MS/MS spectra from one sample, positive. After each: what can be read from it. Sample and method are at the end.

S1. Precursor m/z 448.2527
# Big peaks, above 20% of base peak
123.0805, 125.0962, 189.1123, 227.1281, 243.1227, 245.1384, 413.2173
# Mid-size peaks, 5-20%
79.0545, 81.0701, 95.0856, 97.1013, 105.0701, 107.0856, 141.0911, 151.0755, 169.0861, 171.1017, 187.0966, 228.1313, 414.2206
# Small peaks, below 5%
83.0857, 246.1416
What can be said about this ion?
Best ion formula, uncertain: C21H38NO9+. Retention time: 2.9 min.

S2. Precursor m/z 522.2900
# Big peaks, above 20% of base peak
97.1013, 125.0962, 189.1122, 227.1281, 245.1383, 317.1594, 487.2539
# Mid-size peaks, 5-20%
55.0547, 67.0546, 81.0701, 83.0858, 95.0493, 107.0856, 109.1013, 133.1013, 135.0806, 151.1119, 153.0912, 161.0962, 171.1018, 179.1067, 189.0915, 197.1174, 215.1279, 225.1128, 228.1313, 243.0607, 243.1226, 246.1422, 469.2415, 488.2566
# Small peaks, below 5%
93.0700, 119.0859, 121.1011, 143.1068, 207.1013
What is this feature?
Best ion formula, uncertain: C24H44NO11+. Retention time: 2.9 min.

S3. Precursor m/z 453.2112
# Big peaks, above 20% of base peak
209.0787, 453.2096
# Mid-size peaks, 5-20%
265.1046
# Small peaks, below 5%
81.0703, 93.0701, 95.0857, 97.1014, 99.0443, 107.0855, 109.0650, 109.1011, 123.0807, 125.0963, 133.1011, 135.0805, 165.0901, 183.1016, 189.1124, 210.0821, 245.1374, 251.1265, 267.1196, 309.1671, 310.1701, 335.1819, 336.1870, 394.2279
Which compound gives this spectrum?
Best ion formula, uncertain: C21H34NaO9+. (p = 0.61). Retention time: 2.9 min.

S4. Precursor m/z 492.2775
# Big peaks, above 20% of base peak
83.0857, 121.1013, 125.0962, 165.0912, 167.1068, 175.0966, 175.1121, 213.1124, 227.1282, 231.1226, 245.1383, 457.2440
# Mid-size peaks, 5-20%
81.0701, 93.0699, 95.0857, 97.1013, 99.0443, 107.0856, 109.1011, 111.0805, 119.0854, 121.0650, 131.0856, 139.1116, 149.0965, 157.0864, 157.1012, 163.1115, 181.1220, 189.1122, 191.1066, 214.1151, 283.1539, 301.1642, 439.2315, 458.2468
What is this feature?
Best ion formula, uncertain: C23H42NO10+. Retention time: 2.9 min.

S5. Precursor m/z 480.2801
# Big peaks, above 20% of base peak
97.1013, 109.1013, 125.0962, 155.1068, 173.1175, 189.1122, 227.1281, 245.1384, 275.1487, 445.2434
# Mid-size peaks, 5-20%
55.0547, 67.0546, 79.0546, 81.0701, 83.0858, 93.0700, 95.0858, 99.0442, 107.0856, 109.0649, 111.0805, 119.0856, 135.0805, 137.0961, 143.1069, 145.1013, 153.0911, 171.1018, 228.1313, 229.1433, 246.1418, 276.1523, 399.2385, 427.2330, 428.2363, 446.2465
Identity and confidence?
Best ion formula, uncertain: C22H42NO10+. Retention time: 2.9 min.

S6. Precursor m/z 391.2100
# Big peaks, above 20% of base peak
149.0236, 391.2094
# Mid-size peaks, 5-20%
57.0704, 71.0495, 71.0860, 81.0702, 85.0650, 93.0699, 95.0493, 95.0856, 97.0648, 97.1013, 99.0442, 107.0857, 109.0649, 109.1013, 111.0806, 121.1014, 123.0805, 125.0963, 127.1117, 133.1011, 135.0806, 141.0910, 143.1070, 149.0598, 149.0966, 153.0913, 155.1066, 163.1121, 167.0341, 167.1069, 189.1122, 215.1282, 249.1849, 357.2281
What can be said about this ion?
Best ion formula, uncertain: C20H32NaO6+. This scan alone may not settle the call. (p = 0.55). Retention time: 2.9 min.

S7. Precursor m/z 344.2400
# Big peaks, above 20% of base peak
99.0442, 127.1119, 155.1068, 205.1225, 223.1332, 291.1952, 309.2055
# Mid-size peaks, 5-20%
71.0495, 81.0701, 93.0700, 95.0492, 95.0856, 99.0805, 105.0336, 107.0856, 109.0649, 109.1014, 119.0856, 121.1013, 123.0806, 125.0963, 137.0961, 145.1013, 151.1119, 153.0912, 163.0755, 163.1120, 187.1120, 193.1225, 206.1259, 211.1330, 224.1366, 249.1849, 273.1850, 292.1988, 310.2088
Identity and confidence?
By mass alone: 125.0963 C8H13O+, 123.0806 C8H11O+, 109.1014 C8H13+, 99.0442 C5H7O2+, 95.0856 C7H11+, 93.0700 C7H9+, 81.0701 C6H9+, 71.0495 C4H7O+. Retention time: 2.9 min.

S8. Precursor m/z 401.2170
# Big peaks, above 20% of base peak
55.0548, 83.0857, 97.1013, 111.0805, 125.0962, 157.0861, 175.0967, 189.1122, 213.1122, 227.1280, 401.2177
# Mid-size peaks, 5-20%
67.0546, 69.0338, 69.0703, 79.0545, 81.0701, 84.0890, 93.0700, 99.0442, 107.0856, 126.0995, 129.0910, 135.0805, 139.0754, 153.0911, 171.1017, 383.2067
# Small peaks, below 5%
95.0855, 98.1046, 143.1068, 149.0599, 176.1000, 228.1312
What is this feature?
Best ion formula, uncertain: C20H33O8+. (p = 0.70). Retention time: 2.9 min.

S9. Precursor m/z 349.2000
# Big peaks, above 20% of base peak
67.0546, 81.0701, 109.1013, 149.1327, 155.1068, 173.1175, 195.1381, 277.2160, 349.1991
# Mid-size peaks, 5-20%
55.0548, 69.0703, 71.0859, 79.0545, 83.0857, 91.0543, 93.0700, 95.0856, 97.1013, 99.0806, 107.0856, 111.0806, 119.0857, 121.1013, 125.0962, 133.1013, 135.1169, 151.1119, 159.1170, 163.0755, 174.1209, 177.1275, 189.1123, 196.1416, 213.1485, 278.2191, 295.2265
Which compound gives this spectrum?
Best ion formula, uncertain: C20H29O5+. This scan alone may not settle the call. (p = 0.75). Retention time: 2.9 min.

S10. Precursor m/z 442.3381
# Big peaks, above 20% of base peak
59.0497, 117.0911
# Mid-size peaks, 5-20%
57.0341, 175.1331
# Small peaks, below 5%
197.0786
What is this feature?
Likely PPG (7), CC(O)COC(C)COC(C)COC(C)COC(C)COC(C)COC(C)CO (C21H44O8, [M+NH4]+). Likely class: Organooxygen compounds. (p = 0.70). Retention time: 2.9 min.
Possible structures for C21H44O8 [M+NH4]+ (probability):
0.70 PPG (7), CC(O)COC(C)COC(C)COC(C)COC(C)COC(C)COC(C)CO
0.05 CC(O)COCC(C)OCC(C)OCC(C)OCC(C)OCC(C)OCC(C)O
0.25 none of these

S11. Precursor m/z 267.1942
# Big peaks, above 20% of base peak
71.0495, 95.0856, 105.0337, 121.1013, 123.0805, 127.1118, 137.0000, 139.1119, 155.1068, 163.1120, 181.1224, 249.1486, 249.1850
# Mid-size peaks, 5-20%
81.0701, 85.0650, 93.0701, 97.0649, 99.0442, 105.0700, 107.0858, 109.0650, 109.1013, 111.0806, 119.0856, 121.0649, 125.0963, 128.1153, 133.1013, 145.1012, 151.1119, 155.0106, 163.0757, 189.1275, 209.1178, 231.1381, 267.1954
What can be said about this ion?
Ion C16H27O3+, likely [M+H]+ of C16H26O3; structure open. (p = 0.79). Retention time: 2.9 min.

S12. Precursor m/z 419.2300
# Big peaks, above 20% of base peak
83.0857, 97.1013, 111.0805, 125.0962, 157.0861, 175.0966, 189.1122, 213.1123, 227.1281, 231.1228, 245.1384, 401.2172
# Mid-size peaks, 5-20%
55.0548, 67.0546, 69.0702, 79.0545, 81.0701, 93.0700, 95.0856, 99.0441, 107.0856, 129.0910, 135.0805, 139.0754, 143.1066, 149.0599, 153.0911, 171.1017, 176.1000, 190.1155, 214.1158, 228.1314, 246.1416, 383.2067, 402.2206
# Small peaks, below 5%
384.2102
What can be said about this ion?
Best ion formula, uncertain: C20H35O9+. Retention time: 2.9 min.

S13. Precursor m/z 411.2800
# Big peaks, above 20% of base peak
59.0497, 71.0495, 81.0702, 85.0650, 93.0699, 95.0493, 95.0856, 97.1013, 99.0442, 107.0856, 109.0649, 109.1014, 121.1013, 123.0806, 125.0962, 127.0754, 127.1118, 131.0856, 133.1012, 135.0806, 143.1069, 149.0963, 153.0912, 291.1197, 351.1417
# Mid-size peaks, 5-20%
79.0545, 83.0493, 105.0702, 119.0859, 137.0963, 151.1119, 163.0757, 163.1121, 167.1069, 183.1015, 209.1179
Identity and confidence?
By mass alone: 149.0963 C10H13O+, 125.0962 C8H13O+, 123.0806 C8H11O+, 107.0856 C8H11+, 99.0442 C5H7O2+, 85.0650 C5H9O+, 71.0495 C4H7O+, 59.0497 C3H7O+. Retention time: 2.9 min.

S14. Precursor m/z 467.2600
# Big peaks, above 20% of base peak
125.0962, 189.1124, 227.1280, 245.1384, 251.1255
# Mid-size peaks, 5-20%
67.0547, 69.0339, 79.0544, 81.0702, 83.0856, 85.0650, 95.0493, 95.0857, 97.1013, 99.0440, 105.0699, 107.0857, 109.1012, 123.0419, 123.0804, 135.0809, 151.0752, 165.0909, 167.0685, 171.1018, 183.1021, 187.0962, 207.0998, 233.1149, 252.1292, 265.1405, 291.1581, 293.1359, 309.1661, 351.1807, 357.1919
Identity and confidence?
By mass alone: 125.0962 C8H13O+, 107.0857 C8H11+, 97.1013 C7H13+, 95.0857 C7H11+, 95.0493 C6H7O+, 83.0856 C6H11+, 81.0702 C6H9+, 67.0547 C5H7+. Retention time: 2.9 min.

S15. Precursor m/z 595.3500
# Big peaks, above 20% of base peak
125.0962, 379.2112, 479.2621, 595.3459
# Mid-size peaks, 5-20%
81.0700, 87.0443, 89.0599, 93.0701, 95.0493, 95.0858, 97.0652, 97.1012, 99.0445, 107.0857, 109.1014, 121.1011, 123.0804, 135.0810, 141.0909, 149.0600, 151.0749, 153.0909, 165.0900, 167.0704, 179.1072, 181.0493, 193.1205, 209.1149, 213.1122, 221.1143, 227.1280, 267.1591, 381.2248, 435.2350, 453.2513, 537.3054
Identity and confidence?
By mass alone: 135.0810 C9H11O+, 125.0962 C8H13O+, 109.1014 C8H13+, 107.0857 C8H11+, 97.1012 C7H13+, 95.0493 C6H7O+, 89.0599 C4H9O2+, 81.0700 C6H9+. Retention time: 2.9 min.

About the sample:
Species: Homo sapiens
Instrument: Q Exactive
This injection: time: day 8; material: arm skin swab; extract: ethanol-water (9:1); method: C18 reverse phase, positive ESI, Q Exactive
Keywords: SEED, untargeted metabolomics, fecal
